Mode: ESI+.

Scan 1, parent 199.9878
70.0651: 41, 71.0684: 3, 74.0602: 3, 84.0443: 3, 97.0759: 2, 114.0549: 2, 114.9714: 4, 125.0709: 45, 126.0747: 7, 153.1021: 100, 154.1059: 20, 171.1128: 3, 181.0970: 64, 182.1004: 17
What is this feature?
Likely metal adduct ion. A better scan would help confirm this. Confidence 0.72. The spectrum may be mixed. RT 1.6 min. Collision energy 30.

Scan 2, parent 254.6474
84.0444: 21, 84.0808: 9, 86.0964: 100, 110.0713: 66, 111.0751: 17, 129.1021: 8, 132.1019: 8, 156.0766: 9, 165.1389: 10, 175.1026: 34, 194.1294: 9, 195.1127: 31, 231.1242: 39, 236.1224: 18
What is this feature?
No confident match or formula. The spectrum may be mixed. RT 1.7 min. Collision energy 30.

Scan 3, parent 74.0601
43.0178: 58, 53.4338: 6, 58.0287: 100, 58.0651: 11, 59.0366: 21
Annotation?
Tentatively N-Methylacetamide, CNC(C)=O or a related isomer (C3H7NO, [M+H]+). Likely class: Carboxylic acids and derivatives. Confidence 0.51. RT 1.7 min. Collision energy 30.
Peak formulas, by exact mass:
- 43.0178 C2H3O+
- 58.0287 C2H4NO+
Possible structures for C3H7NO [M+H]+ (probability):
- 0.46 N-Methylacetamide, CNC(C)=O
- 0.54 none of these

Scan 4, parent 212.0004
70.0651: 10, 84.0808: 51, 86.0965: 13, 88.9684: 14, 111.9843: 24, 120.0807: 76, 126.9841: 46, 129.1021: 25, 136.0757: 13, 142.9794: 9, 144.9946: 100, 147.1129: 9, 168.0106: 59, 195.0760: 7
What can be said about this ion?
Reads as iron adduct ion (FeC7H10NO3+). Confidence 0.93. The spectrum may be mixed. RT 1.7 min. Collision energy 30.

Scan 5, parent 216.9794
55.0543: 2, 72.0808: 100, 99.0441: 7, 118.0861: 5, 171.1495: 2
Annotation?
Unassigned. The spectrum may be mixed. RT 1.7 min. Collision energy 30.

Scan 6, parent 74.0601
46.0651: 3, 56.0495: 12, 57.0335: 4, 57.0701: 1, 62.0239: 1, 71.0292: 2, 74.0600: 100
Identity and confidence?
Likely formula C3H7NO ([M+H]+, ion C3H8NO+). Confidence 0.95. RT 1.7 min. Collision energy 30.
Peak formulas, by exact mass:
- 46.0651 C2H8N+
- 56.0495 C3H6N+
- 57.0335 C3H5O+
- 74.0600 C3H8NO+ precursor
Possible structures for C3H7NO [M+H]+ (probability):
- 0.35 Aminoacetone, CC(=O)CN
- 0.04 Propanamide, CCC(N)=O
- 0.03 3-Aminopropanal, NCCC=O
- 0.58 none of these

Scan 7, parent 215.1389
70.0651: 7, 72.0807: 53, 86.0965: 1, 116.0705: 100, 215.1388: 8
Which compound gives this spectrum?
[M+H]+ of C10H18N2O3; probably Valylproline, CC(C)C(N)C(=O)N1CCCC1C(=O)O or a near isomer. Likely class: Carboxylic acids and derivatives. Confidence 0.77. RT 1.7 min. Collision energy 30.
Peak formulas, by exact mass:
- 70.0651 C4H8N+
- 72.0807 C4H10N+
- 116.0705 C5H10NO2+
- 215.1388 C10H19N2O3+ precursor
Possible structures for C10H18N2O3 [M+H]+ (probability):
- 0.77 Valylproline, CC(C)C(N)C(=O)N1CCCC1C(=O)O
- 0.23 none of these

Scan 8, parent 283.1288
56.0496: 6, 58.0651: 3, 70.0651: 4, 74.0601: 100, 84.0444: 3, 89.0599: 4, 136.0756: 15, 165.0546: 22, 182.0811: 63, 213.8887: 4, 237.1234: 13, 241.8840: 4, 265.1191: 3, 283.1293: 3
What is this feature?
[M+H]+ of C13H18N2O5; probably Thr-Tyr, CC(O)C(N)C(=O)NC(Cc1ccc(O)cc1)C(=O)O or a near isomer. Likely class: Carboxylic acids and derivatives. Confidence 0.76. RT 1.6 min. Collision energy 30.
Peak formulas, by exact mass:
- 56.0496 C3H6N+
- 70.0651 C4H8N+
- 74.0601 C3H8NO+
- 89.0599 C4H9O2+
- 136.0756 C8H10NO+
- 165.0546 C9H9O3+
- 182.0811 C9H12NO3+
- 237.1234 C12H17N2O3+
- 283.1293 C13H19N2O5+ precursor
Possible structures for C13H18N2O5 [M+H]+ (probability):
- 0.76 Thr-Tyr, CC(O)C(N)C(=O)NC(Cc1ccc(O)cc1)C(=O)O
- 0.24 none of these

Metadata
Sample origin: Lacticaseibacillus casei
Instrument: Thermo Orbitrap Exploris 120
Dose: 1.5 mM
Treatment: hydrogen peroxide oxidative stress
Genotype: evolved strain
Material: bacterial cells
Time: 2 hours
Method: positive ion mode, reversed phase
Medium: MRS
Study: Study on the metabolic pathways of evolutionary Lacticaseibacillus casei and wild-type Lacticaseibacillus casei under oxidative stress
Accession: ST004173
